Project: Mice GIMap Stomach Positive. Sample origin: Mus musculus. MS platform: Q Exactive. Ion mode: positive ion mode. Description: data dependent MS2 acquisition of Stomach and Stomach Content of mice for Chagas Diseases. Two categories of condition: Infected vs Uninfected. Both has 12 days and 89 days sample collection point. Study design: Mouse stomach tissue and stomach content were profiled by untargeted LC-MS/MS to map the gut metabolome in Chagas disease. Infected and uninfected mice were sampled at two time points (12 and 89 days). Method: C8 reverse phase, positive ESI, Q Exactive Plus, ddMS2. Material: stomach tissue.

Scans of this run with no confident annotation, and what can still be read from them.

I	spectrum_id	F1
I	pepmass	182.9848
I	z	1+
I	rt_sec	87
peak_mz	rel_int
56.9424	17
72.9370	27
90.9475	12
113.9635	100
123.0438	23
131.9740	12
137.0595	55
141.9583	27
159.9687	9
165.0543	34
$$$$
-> Likely inorganic or metal-containing ion. Estimated probability 0.80.

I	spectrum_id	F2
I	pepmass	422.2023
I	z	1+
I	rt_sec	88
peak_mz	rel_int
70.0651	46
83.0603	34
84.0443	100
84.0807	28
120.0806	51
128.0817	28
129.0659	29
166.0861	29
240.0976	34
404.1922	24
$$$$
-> Likely Gln-Gln-Phe, NC(=O)CCC(N)C(=O)NC(CCC(N)=O)C(=O)NC(Cc1ccccc1)C(=O)O or a close isomer (C19H27N5O6, [M+H]+). Estimated probability 0.71.
Ranked candidates for C19H27N5O6 [M+H]+: Gln-Gln-Phe, NC(=O)CCC(N)C(=O)NC(CCC(N)=O)C(=O)NC(Cc1ccccc1)C(=O)O: 71%; not listed: 29%
Peaks: 70.0651: C4H8N+; 83.0603: C4H7N2+; 84.0443: C4H6NO+; 84.0807: C5H10N+; 120.0806: C8H10N+; 128.0817: C5H10N3O+; 129.0659: C5H9N2O2+; 166.0861: C9H12NO2+; 240.0976: C10H14N3O4+; 404.1922: C19H26N5O5+

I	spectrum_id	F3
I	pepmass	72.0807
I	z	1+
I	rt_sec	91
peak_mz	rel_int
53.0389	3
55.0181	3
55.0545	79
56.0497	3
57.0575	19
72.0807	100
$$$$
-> The ion is C4H10N+. Possibly formed in the source. Estimated probability 1.00.
Peaks: 55.0545: C4H7+; 56.0497: C3H6N+; 72.0807: C4H10N+ precursor

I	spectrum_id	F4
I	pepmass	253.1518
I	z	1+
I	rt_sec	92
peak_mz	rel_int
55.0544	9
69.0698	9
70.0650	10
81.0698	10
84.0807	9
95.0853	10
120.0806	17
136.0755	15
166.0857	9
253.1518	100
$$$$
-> C11H22N2NaO3+; most likely C11H22N2O3 as [M+Na]+. No structure assigned. Class: Carboxylic acids and derivatives. Estimated probability 0.83.
Peaks: 55.0544: C4H7+; 69.0698: C5H9+; 70.0650: C4H8N+; 81.0698: C6H9+; 84.0807: C5H10N+; 95.0853: C7H11+; 120.0806: C8H10N+; 136.0755: C8H10NO+; 166.0857: C9H12NO2+; 253.1518: C11H22N2NaO3+ precursor

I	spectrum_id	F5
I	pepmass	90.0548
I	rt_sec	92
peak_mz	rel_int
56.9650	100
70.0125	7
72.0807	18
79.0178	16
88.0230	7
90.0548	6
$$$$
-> The ion is C3H8NO2+. A better scan would help confirm this. Some main peaks are unassigned, so the spectrum may be mixed.

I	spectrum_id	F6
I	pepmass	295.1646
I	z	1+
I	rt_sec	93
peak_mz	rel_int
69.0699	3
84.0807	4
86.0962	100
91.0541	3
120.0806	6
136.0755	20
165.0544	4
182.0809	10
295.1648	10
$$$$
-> [M+H]+ of C15H22N2O4; a weak lead is H-Leu-Tyr-OH, CC(C)CC(N)C(=O)NC(Cc1ccc(O)cc1)C(=O)O or something close to it. Estimated probability 0.64.
Ranked candidates for C15H22N2O4 [M+H]+: H-Leu-Tyr-OH, CC(C)CC(N)C(=O)NC(Cc1ccc(O)cc1)C(=O)O: 64%; Ile-Tyr, CCC(C)C(N)C(=O)NC(Cc1ccc(O)cc1)C(=O)O: 11%; not listed: 25%
Peaks: 84.0807: C5H10N+; 86.0962: C5H12N+; 120.0806: C8H10N+; 136.0755: C8H10NO+; 165.0544: C9H9O3+; 182.0809: C9H12NO3+; 295.1648: C15H23N2O4+ precursor

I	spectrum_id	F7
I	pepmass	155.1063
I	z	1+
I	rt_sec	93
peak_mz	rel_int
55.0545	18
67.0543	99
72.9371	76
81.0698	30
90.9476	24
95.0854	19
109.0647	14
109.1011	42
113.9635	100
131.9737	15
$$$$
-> C9H15O2+; most likely C9H14O2 as [M+H]+. No structure assigned. Estimated probability 0.90.
Ranked candidates for C9H14O2 [M+H]+: 2-nonen-4-olide, CCCCCC1C=CC(=O)O1: 12%; not listed: 88%
Peaks: 55.0545: C4H7+; 67.0543: C5H7+; 81.0698: C6H9+; 95.0854: C7H11+; 109.0647: C7H9O+; 109.1011: C8H13+

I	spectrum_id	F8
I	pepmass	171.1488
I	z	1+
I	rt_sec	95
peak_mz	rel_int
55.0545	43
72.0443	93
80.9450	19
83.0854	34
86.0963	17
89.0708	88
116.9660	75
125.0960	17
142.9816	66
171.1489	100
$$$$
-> C9H19N2O+; most likely C9H18N2O as [M+H]+. No structure assigned. Estimated probability 0.83.
Ranked candidates for C9H18N2O [M+H]+: 3-Cyclohexyl-1,1-dimethylurea, CN(C)C(=O)NC1CCCCC1: 16%; not listed: 84%
Peaks: 55.0545: C4H7+; 72.0443: C3H6NO+; 83.0854: C6H11+; 86.0963: C5H12N+; 89.0708: C3H9N2O+; 125.0960: C8H13O+; 171.1489: C9H19N2O+ precursor

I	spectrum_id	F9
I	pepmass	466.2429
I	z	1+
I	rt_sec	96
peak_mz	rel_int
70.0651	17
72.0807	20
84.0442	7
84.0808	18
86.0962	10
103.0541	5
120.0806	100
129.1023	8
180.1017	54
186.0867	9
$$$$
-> By mass alone: 129.1023 C6H13N2O+, 120.0806 C8H10N+, 86.0962 C5H12N+, 84.0808 C5H10N+, 84.0442 C4H6NO+, 72.0807 C4H10N+, 70.0651 C4H8N+. Possible markers: 120.0806 (phenylalanine immonium), 84.0808 (lysine or pipecolate immonium), 70.0651 (proline immonium). Formula: undetermined. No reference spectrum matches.

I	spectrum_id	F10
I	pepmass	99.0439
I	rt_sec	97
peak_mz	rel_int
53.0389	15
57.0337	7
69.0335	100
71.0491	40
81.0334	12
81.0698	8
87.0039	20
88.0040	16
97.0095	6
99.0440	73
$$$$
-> Ion formula probably C5H7O2+. Estimated probability 0.64.
Ranked candidates: 4-methylfuran-3-one, CC1=COCC1=O as [M+H]+: 6%; Levulinic acid, CC(=O)CCC(=O)O as [M+H-H2O]+: 4%; not listed: 90%
Peaks: 53.0389: C4H5+; 57.0337: C3H5O+; 69.0335: C4H5O+; 71.0491: C4H7O+; 81.0334: C5H5O+; 99.0440: C5H7O2+ precursor

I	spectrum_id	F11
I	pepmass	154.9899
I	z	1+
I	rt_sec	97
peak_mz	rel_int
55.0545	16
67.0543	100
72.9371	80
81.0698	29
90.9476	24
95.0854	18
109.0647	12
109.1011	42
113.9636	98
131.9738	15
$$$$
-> Likely iron adduct ion: FeC4H7N2O+. Estimated probability 0.95.

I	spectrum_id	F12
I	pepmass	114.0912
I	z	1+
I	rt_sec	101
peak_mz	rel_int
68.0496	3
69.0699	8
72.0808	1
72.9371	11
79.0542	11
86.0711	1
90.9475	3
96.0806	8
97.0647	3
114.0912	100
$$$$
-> [M+H]+ of C6H11NO; best candidate, uncertain: Caprolactam, OC1=NCCCCC1. Estimated probability 0.53.
Ranked candidates: Caprolactam, OC1=NCCCCC1 as [M+H]+: 53%; Aminocaproic acid, NCCCCCC(=O)O as [M+H-H2O]+: 4%; not listed: 43%
Peaks: 68.0496: C4H6N+; 69.0699: C5H9+; 72.0808: C4H10N+; 79.0542: C6H7+; 96.0806: C6H10N+; 97.0647: C6H9O+; 114.0912: C6H12NO+ precursor

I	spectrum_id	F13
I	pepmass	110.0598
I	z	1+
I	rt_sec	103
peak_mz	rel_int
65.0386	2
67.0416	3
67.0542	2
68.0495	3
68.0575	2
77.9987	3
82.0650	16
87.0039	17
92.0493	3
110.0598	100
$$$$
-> Ion formula probably C6H8NO+. Possibly formed in the source. Estimated probability 0.89.
Peaks: 65.0386: C5H5+; 67.0542: C5H7+; 68.0495: C4H6N+; 82.0650: C5H8N+; 92.0493: C6H6N+; 110.0598: C6H8NO+ precursor

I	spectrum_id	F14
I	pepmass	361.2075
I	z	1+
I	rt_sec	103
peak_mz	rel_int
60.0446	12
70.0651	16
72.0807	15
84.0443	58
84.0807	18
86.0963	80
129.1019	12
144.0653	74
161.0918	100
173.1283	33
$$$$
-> [M+H]+ of C15H28N4O6; a weak lead is Thr-Gln-Ile, CCC(C)C(NC(=O)C(CCC(N)=O)NC(=O)C(N)C(C)O)C(=O)O or something close to it. A better scan would help confirm this. Estimated probability 0.50.
Ranked candidates for C15H28N4O6 [M+H]+: Thr-Gln-Leu, CC(C)CC(NC(=O)C(CCC(N)=O)NC(=O)C(N)C(C)O)C(=O)O: 15%; Thr-Gln-Ile, CCC(C)C(NC(=O)C(CCC(N)=O)NC(=O)C(N)C(C)O)C(=O)O: 8%; not listed: 77%
Peaks: 60.0446: C2H6NO+; 70.0651: C4H8N+; 72.0807: C4H10N+; 84.0443: C4H6NO+; 84.0807: C5H10N+; 86.0963: C5H12N+; 129.1019: C6H13N2O+; 144.0653: C6H10NO3+; 161.0918: C6H13N2O3+; 173.1283: C8H17N2O2+

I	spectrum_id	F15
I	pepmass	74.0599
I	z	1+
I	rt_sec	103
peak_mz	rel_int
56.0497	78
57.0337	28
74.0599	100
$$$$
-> [M+H]+ of C3H7NO; best candidate, uncertain: Aminoacetone, CC(=O)CN. Estimated probability 0.52.
Ranked candidates for C3H7NO [M+H]+: Aminoacetone, CC(=O)CN: 52%; not listed: 48%
Peaks: 56.0497: C3H6N+; 57.0337: C3H5O+; 74.0599: C3H8NO+ precursor

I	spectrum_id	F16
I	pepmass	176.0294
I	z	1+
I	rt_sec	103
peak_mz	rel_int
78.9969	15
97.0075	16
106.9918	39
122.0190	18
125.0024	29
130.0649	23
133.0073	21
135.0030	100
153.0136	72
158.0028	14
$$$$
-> Formula: undetermined. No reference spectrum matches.

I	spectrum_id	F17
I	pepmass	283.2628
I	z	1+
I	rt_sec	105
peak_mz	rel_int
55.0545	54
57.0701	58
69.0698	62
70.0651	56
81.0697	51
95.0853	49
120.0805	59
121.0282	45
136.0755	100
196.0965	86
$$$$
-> By mass alone: 95.0853 C7H11+, 81.0697 C6H9+, 70.0651 C4H8N+, 69.0698 C5H9+, 57.0701 C4H9+, 55.0545 C4H7+. Possible markers: 70.0651 (proline immonium). Formula: undetermined. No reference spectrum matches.

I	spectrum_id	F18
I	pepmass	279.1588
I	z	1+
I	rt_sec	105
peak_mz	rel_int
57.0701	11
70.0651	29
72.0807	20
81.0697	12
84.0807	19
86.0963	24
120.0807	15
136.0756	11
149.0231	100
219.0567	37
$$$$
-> By mass alone: 120.0807 C8H10N+, 86.0963 C5H12N+, 84.0807 C5H10N+, 81.0697 C6H9+, 72.0807 C4H10N+, 70.0651 C4H8N+, 57.0701 C4H9+. Possible markers: 120.0807 (phenylalanine immonium), 86.0963 (leucine or isoleucine immonium), 84.0807 (lysine or pipecolate immonium). Formula: undetermined. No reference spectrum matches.

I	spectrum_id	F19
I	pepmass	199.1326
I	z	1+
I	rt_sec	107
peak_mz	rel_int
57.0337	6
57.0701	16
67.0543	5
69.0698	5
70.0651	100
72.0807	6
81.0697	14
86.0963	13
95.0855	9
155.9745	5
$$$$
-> By mass alone: 95.0855 C7H11+, 81.0697 C6H9+, 67.0543 C5H7+, 57.0701 C4H9+, 57.0337 C3H5O+. Formula: undetermined. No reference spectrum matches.

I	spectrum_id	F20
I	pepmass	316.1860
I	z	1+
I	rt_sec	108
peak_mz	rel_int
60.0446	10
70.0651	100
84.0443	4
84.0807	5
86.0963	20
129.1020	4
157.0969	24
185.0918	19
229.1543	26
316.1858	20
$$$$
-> [M+H]+ of C14H25N3O5; a weak lead is Ser-Pro-Ile, CCC(C)C(NC(=O)C1CCCN1C(=O)C(N)CO)C(=O)O or something close to it. Estimated probability 0.56.
Ranked candidates for C14H25N3O5 [M+H]+: Ser-Pro-Ile, CCC(C)C(NC(=O)C1CCCN1C(=O)C(N)CO)C(=O)O: 56%; Ser-Pro-Leu, CC(C)CC(NC(=O)C1CCCN1C(=O)C(N)CO)C(=O)O: 10%; not listed: 34%
Peaks: 60.0446: C2H6NO+; 70.0651: C4H8N+; 84.0807: C5H10N+; 86.0963: C5H12N+; 129.1020: C6H13N2O+; 157.0969: C7H13N2O2+; 185.0918: C8H13N2O3+; 229.1543: C11H21N2O3+; 316.1858: C14H26N3O5+ precursor

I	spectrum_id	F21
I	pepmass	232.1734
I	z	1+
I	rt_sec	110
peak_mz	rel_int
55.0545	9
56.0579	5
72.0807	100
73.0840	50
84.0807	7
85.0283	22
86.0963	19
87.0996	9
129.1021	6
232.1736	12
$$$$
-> C11H23N2O3+; most likely C11H22N2O3 as [M+H]+. No structure assigned. The selected precursor is its M+1 isotope peak. Estimated probability 0.93.

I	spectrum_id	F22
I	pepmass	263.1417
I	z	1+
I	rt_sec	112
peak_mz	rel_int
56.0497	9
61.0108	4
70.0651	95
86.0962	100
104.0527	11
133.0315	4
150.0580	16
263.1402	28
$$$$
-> C11H23N2O3S+; most likely C11H22N2O3S as [M+H]+. No structure assigned. Class: Carboxylic acids and derivatives. Estimated probability 0.95.
Ranked candidates for C11H22N2O3S [M+H]+: Leu-met, CSCCC(NC(=O)C(N)CC(C)C)C(=O)O: 17%; H-Ile-Met-OH, CCC(C)C(N)C(=O)NC(CCSC)C(=O)O: 7%; not listed: 76%
Peaks: 56.0497: C3H6N+; 61.0108: C2H5S+; 70.0651: C4H8N+; 86.0962: C5H12N+; 104.0527: C4H10NS+; 150.0580: C5H12NO2S+; 263.1402: C11H23N2O3S+ precursor

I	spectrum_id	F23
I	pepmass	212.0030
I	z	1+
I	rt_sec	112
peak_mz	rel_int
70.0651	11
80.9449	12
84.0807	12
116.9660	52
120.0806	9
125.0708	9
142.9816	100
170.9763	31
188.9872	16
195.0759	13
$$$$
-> Formula: undetermined. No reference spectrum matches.

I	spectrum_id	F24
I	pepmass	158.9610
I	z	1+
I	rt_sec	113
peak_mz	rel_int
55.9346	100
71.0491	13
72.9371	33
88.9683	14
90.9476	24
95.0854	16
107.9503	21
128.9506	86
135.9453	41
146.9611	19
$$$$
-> Likely inorganic or metal-containing ion. Estimated probability 0.80.

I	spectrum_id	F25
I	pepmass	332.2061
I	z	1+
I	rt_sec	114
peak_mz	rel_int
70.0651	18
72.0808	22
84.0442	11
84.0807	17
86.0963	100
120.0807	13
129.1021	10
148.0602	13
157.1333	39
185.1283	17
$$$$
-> Ion formula probably C16H30NO6+. A better scan would help confirm this. Estimated probability 0.69.
Peaks: 70.0651: C4H8N+; 72.0808: C4H10N+; 84.0442: C4H6NO+; 84.0807: C5H10N+; 86.0963: C5H12N+; 120.0807: C8H10N+; 148.0602: C5H10NO4+

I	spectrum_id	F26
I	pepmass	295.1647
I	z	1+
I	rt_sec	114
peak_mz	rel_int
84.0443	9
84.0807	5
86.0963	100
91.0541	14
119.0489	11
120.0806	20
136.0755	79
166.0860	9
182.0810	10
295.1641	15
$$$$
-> [M+H]+ of C15H22N2O4; a weak lead is H-Leu-Tyr-OH, CC(C)CC(N)C(=O)NC(Cc1ccc(O)cc1)C(=O)O or something close to it. Class: Carboxylic acids and derivatives. Estimated probability 0.55.
Ranked candidates for C15H22N2O4 [M+H]+: H-Leu-Tyr-OH, CC(C)CC(N)C(=O)NC(Cc1ccc(O)cc1)C(=O)O: 55%; Ile-Tyr, CCC(C)C(N)C(=O)NC(Cc1ccc(O)cc1)C(=O)O: 9%; not listed: 36%
Peaks: 84.0443: C4H6NO+; 84.0807: C5H10N+; 86.0963: C5H12N+; 91.0541: C7H7+; 119.0489: C8H7O+; 120.0806: C8H10N+; 136.0755: C8H10NO+; 166.0860: C9H12NO2+; 182.0810: C9H12NO3+; 295.1641: C15H23N2O4+ precursor

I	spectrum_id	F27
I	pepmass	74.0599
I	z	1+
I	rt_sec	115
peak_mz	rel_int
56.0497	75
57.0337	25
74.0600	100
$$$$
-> [M+H]+ of C3H7NO; best candidate, uncertain: Aminoacetone, CC(=O)CN. Estimated probability 0.52.
Ranked candidates for C3H7NO [M+H]+: Aminoacetone, CC(=O)CN: 52%; not listed: 48%
Peaks: 56.0497: C3H6N+; 57.0337: C3H5O+; 74.0600: C3H8NO+ precursor

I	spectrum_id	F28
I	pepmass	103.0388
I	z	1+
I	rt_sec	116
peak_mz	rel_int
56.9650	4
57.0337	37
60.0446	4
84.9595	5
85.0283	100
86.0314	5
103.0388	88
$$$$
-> Ion formula probably C4H7O3+. Estimated probability 0.58.
Peaks: 57.0337: C3H5O+; 85.0283: C4H5O2+; 103.0388: C4H7O3+ precursor

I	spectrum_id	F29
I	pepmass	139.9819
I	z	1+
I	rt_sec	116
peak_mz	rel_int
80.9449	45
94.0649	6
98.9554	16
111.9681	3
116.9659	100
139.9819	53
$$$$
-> Likely inorganic or metal-containing ion. Estimated probability 0.80.

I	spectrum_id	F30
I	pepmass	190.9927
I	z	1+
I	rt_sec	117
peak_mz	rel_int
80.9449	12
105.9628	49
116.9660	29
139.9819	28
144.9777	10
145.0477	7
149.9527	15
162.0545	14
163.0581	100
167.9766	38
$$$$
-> Likely inorganic or metal-containing ion. A better scan would help confirm this. Estimated probability 0.78.
